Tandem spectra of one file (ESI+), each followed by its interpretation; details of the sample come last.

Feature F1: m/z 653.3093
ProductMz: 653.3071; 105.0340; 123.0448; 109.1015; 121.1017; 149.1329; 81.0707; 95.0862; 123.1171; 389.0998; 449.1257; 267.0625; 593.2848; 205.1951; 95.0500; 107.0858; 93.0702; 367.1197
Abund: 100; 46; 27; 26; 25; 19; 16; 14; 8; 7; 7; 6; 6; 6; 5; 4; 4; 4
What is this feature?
By mass alone: 149.1329 C11H17+, 123.1171 C9H15+, 123.0448 C7H7O2+, 121.1017 C9H13+, 109.1015 C8H13+, 107.0858 C8H11+, 95.0862 C7H11+, 95.0500 C6H7O+, 93.0702 C7H9+, 81.0707 C6H9+. Elutes at 6.5 min.

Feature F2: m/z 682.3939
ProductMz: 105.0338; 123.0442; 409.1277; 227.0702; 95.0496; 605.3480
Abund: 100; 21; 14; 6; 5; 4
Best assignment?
Ranked ion formulas (unconfirmed): C32H61NO12P+ 0.33; C39H56NO9+ 0.22; C37H57NNaO9+ 0.12. Elutes at 7.2 min.

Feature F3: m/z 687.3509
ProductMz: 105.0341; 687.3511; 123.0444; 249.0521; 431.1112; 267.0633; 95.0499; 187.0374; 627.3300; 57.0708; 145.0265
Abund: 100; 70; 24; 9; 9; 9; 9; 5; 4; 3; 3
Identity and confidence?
By mass alone: 95.0499 C6H7O+. Ranked ion formulas (unconfirmed): C39H52NaO9+ 0.31. Elutes at 7.3 min.

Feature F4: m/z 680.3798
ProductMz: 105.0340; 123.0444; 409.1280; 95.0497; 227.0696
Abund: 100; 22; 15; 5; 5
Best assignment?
By mass alone: 95.0497 C6H7O+. Ranked ion formulas (unconfirmed): C39H54NO9+ 0.35. Elutes at 7.1 min.

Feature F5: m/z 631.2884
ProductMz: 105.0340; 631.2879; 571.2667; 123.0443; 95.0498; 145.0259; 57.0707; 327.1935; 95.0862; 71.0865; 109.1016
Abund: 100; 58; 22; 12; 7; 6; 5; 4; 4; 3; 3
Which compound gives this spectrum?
Losses from the precursor: C2H4O2 to 571.2667. By mass alone: 95.0498 C6H7O+. Ranked ion formulas (unconfirmed): C35H44NaO9+ 0.35; C30H48O12P+ 0.30. Elutes at 6.6 min.

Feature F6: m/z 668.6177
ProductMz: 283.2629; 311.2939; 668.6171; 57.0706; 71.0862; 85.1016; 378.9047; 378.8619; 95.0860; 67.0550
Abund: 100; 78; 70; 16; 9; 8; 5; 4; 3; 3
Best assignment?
By mass alone: 85.1016 C6H13+, 71.0862 C5H11+, 57.0706 C4H9+. Elutes at 6.8 min.

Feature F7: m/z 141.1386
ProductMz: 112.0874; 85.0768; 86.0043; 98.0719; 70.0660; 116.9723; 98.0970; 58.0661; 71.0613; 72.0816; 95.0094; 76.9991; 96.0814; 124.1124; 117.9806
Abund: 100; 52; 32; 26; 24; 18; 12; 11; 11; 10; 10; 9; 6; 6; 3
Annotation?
Likely formula C8H16N2 ([M+H]+, ion C8H17N2+). Elutes at 8.5 min.

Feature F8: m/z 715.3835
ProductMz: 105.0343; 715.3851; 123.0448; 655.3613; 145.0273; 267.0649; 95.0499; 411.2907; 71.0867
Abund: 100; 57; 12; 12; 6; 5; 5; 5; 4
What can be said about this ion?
By mass alone: 123.0448 C7H7O2+, 95.0499 C6H7O+. Ranked ion formulas (unconfirmed): C41H56NaO9+ 0.26. Elutes at 7.5 min.

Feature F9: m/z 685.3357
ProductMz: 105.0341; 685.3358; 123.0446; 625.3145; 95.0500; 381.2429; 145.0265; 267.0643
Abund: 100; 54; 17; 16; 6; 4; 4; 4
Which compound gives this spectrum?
Losses from the precursor: C2H4O2 to 625.3145. By mass alone: 123.0446 C7H7O2+, 95.0500 C6H7O+. Ranked ion formulas (unconfirmed): C39H50NaO9+ 0.38. Elutes at 7.1 min.

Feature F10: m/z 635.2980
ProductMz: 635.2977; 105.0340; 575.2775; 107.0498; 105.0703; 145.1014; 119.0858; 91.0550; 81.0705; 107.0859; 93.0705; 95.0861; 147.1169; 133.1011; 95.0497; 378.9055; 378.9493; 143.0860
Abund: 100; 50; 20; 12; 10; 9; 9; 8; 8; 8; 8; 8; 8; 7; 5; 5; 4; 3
ann: precursor; C7H5O+; C33H39N2O7+ (C2H4O2 lost); C7H7O+; C8H9+; C11H13+; C9H11+; C7H7+; C6H9+; C8H11+; C7H9+; C7H11+; C11H15+; C10H13+; C6H7O+; -; -; C11H11+
What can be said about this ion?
Best ion formula, uncertain: C35H43N2O9+. Elutes at 6.5 min.

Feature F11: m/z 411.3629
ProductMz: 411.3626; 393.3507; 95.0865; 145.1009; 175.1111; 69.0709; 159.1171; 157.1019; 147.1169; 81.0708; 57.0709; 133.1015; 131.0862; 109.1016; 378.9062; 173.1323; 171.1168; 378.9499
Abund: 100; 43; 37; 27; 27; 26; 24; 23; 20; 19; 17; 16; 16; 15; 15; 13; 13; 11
ann: precursor; -; C7H11+; C11H13+; -; C5H9+; C12H15+; C12H13+; C11H15+; C6H9+; C4H9+; C10H13+; C10H11+; C8H13+; -; C13H17+; C13H15+; -
What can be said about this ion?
The ion is C29H47O+. Likely class: Steroids and steroid derivatives. Elutes at 7.3 min.

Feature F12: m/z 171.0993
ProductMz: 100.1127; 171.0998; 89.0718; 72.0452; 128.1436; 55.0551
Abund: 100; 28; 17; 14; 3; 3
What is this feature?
Unassigned. Elutes at 7.2 min.

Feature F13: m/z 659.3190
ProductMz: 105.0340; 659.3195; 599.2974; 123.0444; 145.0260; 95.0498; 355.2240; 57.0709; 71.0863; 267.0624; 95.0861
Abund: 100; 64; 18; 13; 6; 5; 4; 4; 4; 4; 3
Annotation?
Losses from the precursor: C2H4O2 to 599.2974. By mass alone: 95.0498 C6H7O+. Ranked ion formulas (unconfirmed): C37H48NaO9+ 0.37. Elutes at 6.9 min.

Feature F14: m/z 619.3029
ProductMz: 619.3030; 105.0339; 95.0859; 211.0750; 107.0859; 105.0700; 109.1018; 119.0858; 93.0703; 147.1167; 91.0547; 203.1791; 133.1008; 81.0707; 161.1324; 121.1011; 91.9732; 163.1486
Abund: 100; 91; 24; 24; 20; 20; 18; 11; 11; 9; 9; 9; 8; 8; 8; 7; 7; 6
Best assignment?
By mass alone: 163.1486 C12H19+, 161.1324 C12H17+, 147.1167 C11H15+, 121.1011 C9H13+, 119.0858 C9H11+, 109.1018 C8H13+, 107.0859 C8H11+, 105.0700 C8H9+, 95.0859 C7H11+, 93.0703 C7H9+, 91.0547 C7H7+, 81.0707 C6H9+. Elutes at 7.1 min.

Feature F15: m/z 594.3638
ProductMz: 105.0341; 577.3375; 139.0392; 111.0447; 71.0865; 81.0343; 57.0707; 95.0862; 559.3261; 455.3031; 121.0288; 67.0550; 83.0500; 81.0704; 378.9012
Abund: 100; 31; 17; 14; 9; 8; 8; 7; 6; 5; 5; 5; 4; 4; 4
ann: C7H5O+; C32H49O9+ (NH3 lost); C7H7O3+; C6H7O2+; C5H11+; C5H5O+; C4H9+; C7H11+; C32H47O8+ (H2O + NH3 lost); C25H43O7+; C7H5O2+; C5H7+; C5H7O+; C6H9+; -
Best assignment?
Best ion formula, uncertain: C32H52NO9+. Another ion of the same compound would help confirm this. Elutes at 6.5 min.

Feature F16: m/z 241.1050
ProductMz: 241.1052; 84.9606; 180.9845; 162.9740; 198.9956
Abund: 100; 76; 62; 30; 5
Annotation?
Likely inorganic or metal-containing ion. Elutes at 6.8 min.

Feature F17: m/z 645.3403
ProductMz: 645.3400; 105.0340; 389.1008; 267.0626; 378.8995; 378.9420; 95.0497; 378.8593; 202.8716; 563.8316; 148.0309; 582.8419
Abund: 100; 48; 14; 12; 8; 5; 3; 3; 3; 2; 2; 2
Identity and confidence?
By mass alone: 95.0497 C6H7O+. Ranked ion formulas (unconfirmed): C37H50NaO8+ 0.10; C32H54O11P+ 0.09. Elutes at 7.0 min.

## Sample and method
Species: Croton meridionalis
Instrument: Q Exactive
Sample metadata: material: leaves; method: Q Exactive, reverse phase C18, ESI positive; extract: ethyl acetate (100%)
Study: sdiv ecometabolomics toydataset
Accession: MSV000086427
